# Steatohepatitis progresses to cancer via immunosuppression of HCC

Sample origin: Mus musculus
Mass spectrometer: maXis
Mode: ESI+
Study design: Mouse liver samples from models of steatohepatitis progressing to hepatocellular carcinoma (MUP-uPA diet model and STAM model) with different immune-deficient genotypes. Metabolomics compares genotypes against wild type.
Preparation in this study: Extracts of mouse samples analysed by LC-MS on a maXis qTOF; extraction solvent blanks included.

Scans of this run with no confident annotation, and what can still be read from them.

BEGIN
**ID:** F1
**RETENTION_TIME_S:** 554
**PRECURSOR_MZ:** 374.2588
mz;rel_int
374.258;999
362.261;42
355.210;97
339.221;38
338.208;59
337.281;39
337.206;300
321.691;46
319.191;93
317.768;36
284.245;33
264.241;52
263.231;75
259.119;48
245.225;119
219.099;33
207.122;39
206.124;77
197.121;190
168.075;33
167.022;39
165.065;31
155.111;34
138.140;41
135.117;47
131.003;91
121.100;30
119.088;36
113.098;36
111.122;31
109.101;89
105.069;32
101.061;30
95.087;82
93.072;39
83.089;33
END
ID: Losses from the precursor: H2O + NH3 to 339.221. By mass alone: 135.117 C10H15+, 109.101 C8H13+, 101.061 C5H9O2+.

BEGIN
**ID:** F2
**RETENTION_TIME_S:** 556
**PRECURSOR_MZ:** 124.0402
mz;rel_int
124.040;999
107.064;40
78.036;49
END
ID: The ion is C6H6NO2+. This scan alone may not settle the call.

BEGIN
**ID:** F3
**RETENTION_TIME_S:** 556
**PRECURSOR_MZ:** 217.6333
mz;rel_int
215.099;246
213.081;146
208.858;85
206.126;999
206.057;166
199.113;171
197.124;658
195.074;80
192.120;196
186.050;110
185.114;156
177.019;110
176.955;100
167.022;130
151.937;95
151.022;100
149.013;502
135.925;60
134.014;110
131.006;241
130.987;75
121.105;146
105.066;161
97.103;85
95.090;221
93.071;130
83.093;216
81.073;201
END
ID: Unknown.

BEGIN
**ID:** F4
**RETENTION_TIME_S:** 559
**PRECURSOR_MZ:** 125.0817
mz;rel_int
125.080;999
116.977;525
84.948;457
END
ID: Best ion formula, uncertain: C5H9N4+. This scan alone may not settle the call.

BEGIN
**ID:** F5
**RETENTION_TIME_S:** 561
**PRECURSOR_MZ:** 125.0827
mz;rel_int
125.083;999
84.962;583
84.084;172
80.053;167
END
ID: Best ion formula, uncertain: C5H9N4+. This scan alone may not settle the call.

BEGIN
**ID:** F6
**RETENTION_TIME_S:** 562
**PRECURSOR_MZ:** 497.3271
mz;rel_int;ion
497.323;644;C24H50O8P+ precursor
495.403;131;
495.340;84;
495.306;92;
495.276;89;
494.571;109;
494.354;67;
477.393;89;
461.297;114;
457.319;89;
436.290;78;
424.278;112;
423.287;321;C21H44O6P+ (C3H6O2 lost)
371.257;87;C17H40O6P+
366.108;75;
353.198;75;
348.203;84;
344.055;117;
342.313;159;
337.190;98;
326.311;70;
317.242;73;
290.685;114;
271.170;67;C18H23O2+
229.047;999;
228.058;67;
213.034;100;
192.184;92;
173.019;346;C3H10O6P+
161.960;67;
161.132;70;C12H17+
157.014;73;
156.015;78;
155.011;929;C3H8O5P+
113.131;87;C8H17+
98.984;220;H4O4P+
END
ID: Tentatively the lipid LPG O-18:1 (C24H49O8P, [M+H]+). This scan alone may not settle the call.

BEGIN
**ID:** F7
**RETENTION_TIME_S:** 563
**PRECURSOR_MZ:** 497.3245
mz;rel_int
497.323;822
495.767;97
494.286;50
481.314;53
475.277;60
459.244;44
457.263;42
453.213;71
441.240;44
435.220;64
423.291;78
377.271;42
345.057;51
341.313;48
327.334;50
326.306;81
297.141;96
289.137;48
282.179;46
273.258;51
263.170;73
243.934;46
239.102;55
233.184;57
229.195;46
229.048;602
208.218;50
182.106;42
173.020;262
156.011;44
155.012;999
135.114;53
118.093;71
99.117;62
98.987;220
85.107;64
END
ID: Best ion formula, uncertain: C24H50O8P+. This scan alone may not settle the call.

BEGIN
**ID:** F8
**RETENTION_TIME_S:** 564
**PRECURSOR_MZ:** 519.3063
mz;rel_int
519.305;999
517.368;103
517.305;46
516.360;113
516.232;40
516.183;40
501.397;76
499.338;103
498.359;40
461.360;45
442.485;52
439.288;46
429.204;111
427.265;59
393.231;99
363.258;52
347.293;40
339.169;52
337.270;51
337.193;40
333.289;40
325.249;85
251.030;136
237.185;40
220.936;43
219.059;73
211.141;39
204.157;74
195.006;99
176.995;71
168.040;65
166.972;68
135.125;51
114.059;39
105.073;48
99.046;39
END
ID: Best ion formula, uncertain: C24H49NaO8P+. This scan alone may not settle the call.

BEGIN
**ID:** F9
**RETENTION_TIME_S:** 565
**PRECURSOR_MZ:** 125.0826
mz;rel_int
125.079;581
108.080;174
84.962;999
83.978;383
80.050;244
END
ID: Best ion formula, uncertain: C5H9N4+. This scan alone may not settle the call.

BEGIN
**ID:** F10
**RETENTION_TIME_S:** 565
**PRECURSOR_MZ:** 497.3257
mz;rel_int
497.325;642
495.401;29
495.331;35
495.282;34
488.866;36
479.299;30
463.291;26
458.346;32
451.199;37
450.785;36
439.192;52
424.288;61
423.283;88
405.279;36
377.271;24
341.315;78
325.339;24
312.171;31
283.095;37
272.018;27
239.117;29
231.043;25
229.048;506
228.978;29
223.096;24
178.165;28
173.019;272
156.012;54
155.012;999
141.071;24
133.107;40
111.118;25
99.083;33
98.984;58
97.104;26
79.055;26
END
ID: The ion is C24H50O8P+.

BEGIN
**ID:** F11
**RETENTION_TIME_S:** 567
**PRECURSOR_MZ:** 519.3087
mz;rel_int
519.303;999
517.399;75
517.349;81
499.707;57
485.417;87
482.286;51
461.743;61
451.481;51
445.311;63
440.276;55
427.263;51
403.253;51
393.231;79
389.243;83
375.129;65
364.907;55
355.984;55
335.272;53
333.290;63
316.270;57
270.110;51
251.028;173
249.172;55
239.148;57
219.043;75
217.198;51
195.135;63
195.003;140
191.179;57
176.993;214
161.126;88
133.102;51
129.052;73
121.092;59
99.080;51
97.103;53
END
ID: Best ion formula, uncertain: C24H49NaO8P+. This scan alone may not settle the call.

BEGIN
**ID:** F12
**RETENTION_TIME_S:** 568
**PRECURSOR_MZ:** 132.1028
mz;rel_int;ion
132.103;999;C6H14NO2+ precursor
128.964;31;
121.024;47;
112.018;39;
111.024;41;
98.010;30;
87.105;33;
86.098;771;C5H12N+ (CH2O2 lost)
END
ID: [M+H]+ of C6H13NO2; a weak lead is Leucine, CC(C)CC(N)C(=O)O or something close to it. Likely class: Carboxylic acids and derivatives.
Possible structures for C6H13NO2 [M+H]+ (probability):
  Leucine, CC(C)CC(N)C(=O)O (63%)
  Isoleucine, CCC(C)C(N)C(=O)O (6%)
  other (31%)

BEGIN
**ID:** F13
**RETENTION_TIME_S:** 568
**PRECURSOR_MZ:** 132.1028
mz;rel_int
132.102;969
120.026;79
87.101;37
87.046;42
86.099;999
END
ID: The ion is C6H14NO2+. This scan alone may not settle the call.

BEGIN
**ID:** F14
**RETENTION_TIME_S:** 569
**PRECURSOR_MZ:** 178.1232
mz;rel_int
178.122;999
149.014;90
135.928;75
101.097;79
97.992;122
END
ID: Best ion formula, uncertain: C11H16NO+.

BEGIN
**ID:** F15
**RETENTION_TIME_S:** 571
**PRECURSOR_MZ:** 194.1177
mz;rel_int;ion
194.117;999;C11H16NO2+ precursor
142.965;64;
135.044;78;C8H7O2+ (C3H9N lost)
END
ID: Best ion formula, uncertain: C11H16NO2+. This scan alone may not settle the call.

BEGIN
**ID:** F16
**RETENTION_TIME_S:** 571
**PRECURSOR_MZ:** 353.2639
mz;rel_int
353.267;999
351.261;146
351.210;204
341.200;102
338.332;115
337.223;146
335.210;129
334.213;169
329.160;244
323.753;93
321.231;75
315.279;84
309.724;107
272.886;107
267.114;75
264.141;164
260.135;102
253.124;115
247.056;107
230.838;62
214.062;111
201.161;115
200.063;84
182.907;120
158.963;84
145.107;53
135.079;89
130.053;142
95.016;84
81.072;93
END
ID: Best ion formula, uncertain: C19H38NaO4+. This ion alone may not settle the call. Much of the strong signal is not assigned to this ion.
